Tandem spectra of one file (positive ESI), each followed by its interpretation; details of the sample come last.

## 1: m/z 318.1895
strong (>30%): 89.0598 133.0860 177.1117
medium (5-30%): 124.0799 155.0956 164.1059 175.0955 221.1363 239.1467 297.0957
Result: Fragments with one fitting formula: 89.0598 C4H9O2+. Possible markers: 89.0598 (polyethylene glycol unit). Candidate ion formulas, none certain: C15H28NO6+ (64% of fragment height). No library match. It comes off at 3.0 min.

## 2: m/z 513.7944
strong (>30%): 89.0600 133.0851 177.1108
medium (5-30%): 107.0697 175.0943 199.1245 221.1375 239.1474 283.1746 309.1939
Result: Fragments with one fitting formula: 107.0697 C4H11O3+, 89.0600 C4H9O2+. Possible markers: 89.0600 (polyethylene glycol unit). Formula: undetermined. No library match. It comes off at 3.5 min.

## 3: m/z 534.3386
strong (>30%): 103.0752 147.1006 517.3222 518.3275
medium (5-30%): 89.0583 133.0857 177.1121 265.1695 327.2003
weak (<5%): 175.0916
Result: Fragments with one fitting formula: 89.0583 C4H9O2+. Candidate ion formulas, none certain: C30H48NO7+ (87% of fragment height). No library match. It comes off at 3.0 min.

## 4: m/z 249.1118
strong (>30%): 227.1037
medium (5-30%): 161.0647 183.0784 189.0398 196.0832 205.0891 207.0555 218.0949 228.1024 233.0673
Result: Likely calcium adduct ion: CaC9H20N3ONa+. It comes off at 2.7 min.

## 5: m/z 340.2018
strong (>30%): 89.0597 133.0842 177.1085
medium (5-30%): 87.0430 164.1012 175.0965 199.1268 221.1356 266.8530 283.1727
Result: Fragments with one fitting formula: 89.0597 C4H9O2+, 87.0430 C4H7O2+. Possible markers: 89.0597 (polyethylene glycol unit). Formula: undetermined. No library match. It comes off at 3.1 min.

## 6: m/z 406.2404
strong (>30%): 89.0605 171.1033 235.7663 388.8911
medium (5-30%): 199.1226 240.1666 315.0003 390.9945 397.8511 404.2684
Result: Fragments with one fitting formula: 89.0605 C4H9O2+. Possible markers: 89.0605 (polyethylene glycol unit). Formula: undetermined. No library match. It comes off at 3.3 min.

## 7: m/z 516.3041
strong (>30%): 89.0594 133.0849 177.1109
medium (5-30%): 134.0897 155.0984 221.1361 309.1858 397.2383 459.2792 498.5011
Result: Fragments with one fitting formula: 89.0594 C4H9O2+. Possible markers: 89.0594 (polyethylene glycol unit). Formula: undetermined. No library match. It comes off at 3.5 min.

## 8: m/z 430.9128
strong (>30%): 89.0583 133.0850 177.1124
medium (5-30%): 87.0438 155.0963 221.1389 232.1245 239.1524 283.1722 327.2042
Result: Fragments with one fitting formula: 89.0583 C4H9O2+, 87.0438 C4H7O2+. Possible markers: 89.0583 (polyethylene glycol unit). Formula: undetermined. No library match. It comes off at 3.7 min.

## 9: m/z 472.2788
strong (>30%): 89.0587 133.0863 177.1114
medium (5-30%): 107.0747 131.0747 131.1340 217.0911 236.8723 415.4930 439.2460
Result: Tentative composition C20H42NO11+. This scan alone may not settle the call. It comes off at 3.4 min.
Peaks:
177.1114 C8H17O4+
133.0863 C6H13O3+
89.0587 C4H9O2+

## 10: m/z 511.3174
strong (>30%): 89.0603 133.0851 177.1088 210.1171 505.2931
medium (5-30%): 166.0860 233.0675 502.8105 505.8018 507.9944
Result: Tentative composition C24H47O11+. This scan alone may not settle the call. Much of the strong signal is not assigned to this ion. It comes off at 3.4 min.

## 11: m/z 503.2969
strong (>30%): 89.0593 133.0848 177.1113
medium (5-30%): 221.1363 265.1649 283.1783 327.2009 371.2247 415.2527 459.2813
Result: Fragments with one fitting formula: 89.0593 C4H9O2+. Possible markers: 89.0593 (polyethylene glycol unit). Candidate ion formulas, none certain: C24H43N2O9+ (89% of fragment height). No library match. It comes off at 2.8 min.

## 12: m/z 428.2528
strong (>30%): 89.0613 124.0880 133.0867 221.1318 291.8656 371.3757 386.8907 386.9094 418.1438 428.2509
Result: Fragments with one fitting formula: 89.0613 C4H9O2+. Possible markers: 89.0613 (polyethylene glycol unit). Formula: undetermined. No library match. It comes off at 3.3 min.

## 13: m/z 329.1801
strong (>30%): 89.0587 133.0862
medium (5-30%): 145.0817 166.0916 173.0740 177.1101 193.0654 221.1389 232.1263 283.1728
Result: Losses from the precursor: CH2O2 to 283.1728. Fragments with one fitting formula: 89.0587 C4H9O2+. Possible markers: 89.0587 (polyethylene glycol unit). Formula: undetermined. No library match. It comes off at 3.0 min.

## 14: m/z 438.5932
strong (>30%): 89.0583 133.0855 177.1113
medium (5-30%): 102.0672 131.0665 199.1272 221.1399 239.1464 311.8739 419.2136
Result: Fragments with one fitting formula: 89.0583 C4H9O2+. Possible markers: 89.0583 (polyethylene glycol unit). Formula: undetermined. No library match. It comes off at 3.7 min.

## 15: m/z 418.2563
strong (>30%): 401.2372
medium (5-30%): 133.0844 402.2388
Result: Candidate ion formulas, none certain: C24H36NO5+ (65% of fragment height). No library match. It comes off at 2.4 min.

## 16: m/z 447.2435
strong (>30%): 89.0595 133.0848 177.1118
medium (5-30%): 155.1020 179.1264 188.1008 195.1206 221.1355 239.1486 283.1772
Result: Ion C18H39O12+, likely [M+H]+ of C18H38O12; structure open. It comes off at 3.7 min.
Peaks:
283.1772 C12H27O7+ (C6H12O5 lost)
239.1486 C10H23O6+
195.1206 C8H19O5+
179.1264 C8H19O4+
177.1118 C8H17O4+
133.0848 C6H13O3+
89.0595 C4H9O2+

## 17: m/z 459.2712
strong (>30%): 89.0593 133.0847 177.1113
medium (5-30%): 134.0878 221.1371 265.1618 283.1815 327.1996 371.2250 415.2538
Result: Fragments with one fitting formula: 89.0593 C4H9O2+. Possible markers: 89.0593 (polyethylene glycol unit). Formula: undetermined. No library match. It comes off at 2.7 min.

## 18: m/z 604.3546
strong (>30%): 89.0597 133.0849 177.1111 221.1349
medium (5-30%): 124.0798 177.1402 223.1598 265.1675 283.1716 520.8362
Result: Fragments with one fitting formula: 89.0597 C4H9O2+. Possible markers: 89.0597 (polyethylene glycol unit). Candidate ion formulas, none certain: C30H56NO7P2+ (84% of fragment height). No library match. It comes off at 3.6 min.

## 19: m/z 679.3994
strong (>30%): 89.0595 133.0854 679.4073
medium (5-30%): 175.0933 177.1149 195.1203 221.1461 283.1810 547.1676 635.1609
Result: Fragments with one fitting formula: 89.0595 C4H9O2+. Possible markers: 89.0595 (polyethylene glycol unit). Formula: undetermined. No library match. It comes off at 3.1 min.

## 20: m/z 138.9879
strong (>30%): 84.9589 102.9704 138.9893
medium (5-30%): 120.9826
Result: Reads as inorganic or metal-containing ion. This scan alone may not settle the call. It comes off at 2.2 min.

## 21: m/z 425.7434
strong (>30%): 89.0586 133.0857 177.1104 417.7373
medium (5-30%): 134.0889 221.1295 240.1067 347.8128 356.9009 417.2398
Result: Fragments with one fitting formula: 89.0586 C4H9O2+. Possible markers: 89.0586 (polyethylene glycol unit). Formula: undetermined. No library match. It comes off at 3.3 min.

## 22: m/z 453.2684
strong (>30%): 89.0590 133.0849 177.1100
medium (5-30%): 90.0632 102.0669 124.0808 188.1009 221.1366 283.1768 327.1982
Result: Ion C21H41O10+, likely [M+H]+ of C21H40O10; structure open. This scan alone may not settle the call. It comes off at 3.7 min.
Ranked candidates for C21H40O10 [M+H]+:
C#CCOCCOCCOCCOCCOCCOCCOCCOCCOCCO 25%
not listed 75%
Peaks:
327.1982 C14H31O8+ (C7H10O2 lost)
283.1768 C12H27O7+ (C9H14O3 lost)
221.1366 C10H21O5+
133.0849 C6H13O3+
89.0590 C4H9O2+

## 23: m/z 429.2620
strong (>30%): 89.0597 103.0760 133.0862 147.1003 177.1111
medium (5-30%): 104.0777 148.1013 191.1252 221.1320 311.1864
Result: Fragments with one fitting formula: 89.0597 C4H9O2+. Possible markers: 89.0597 (polyethylene glycol unit). Formula: undetermined. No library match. It comes off at 2.9 min.

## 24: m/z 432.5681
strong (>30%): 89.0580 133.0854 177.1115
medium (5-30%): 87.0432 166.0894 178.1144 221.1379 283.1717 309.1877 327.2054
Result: Fragments with one fitting formula: 89.0580 C4H9O2+, 87.0432 C4H7O2+. Possible markers: 89.0580 (polyethylene glycol unit). Formula: undetermined. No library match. It comes off at 3.7 min.

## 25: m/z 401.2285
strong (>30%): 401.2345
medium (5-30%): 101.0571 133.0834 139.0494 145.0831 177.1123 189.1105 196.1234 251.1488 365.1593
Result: Formula: undetermined. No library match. It comes off at 2.3 min.

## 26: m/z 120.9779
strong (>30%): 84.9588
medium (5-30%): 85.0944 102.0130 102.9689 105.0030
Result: Reads as inorganic or metal-containing ion. It comes off at 2.2 min.

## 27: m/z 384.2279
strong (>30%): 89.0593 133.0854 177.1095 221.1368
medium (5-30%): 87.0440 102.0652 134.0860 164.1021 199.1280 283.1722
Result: Fragments with one fitting formula: 89.0593 C4H9O2+, 87.0440 C4H7O2+. Possible markers: 89.0593 (polyethylene glycol unit). Formula: undetermined. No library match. It comes off at 3.2 min.

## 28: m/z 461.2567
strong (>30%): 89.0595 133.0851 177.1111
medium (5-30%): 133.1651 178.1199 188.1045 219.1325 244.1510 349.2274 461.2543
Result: Fragments with one fitting formula: 89.0595 C4H9O2+. Possible markers: 89.0595 (polyethylene glycol unit). Formula: undetermined. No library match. It comes off at 3.4 min.

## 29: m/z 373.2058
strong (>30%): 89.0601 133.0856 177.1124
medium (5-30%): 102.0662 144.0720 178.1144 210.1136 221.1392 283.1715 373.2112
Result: Tentative composition C15H33O10+. This scan alone may not settle the call. It comes off at 3.2 min.
Peaks:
373.2112 C15H33O10+ (precursor)
221.1392 C10H21O5+ (C5H12O5 lost)
177.1124 C8H17O4+ (C7H16O6 lost)
133.0856 C6H13O3+
89.0601 C4H9O2+

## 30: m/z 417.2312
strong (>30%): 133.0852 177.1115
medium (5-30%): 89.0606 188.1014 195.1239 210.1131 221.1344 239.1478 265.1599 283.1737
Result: Fragments with one fitting formula: 89.0606 C4H9O2+. Possible markers: 89.0606 (polyethylene glycol unit). Formula: undetermined. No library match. It comes off at 3.3 min.

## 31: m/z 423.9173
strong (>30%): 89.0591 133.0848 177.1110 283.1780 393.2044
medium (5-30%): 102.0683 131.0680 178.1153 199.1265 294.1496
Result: Fragments with one fitting formula: 89.0591 C4H9O2+. Possible markers: 89.0591 (polyethylene glycol unit). Formula: undetermined. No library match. It comes off at 3.7 min.

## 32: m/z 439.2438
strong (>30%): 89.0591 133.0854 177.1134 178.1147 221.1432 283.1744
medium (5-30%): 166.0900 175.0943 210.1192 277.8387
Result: Fragments with one fitting formula: 89.0591 C4H9O2+. Possible markers: 89.0591 (polyethylene glycol unit). Formula: undetermined. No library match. It comes off at 3.3 min.

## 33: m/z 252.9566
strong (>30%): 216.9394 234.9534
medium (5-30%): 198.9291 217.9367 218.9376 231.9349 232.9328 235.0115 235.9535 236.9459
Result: Reads as inorganic or metal-containing ion. It comes off at 2.3 min.

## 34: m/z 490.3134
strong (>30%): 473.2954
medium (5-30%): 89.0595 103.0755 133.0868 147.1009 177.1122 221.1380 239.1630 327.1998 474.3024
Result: Fragments with one fitting formula: 89.0595 C4H9O2+. Candidate ion formulas, none certain: C28H44NO6+ (80% of fragment height). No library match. It comes off at 3.0 min.

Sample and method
Organism: Homo sapiens
Mass spectrometer: maXis
Clinical group: healthy
Extract: ethanol-water 1:1
Material: facial skin swab
Method: C18 reverse phase, ESI positive, maXis
Project: Shiseido skin samples
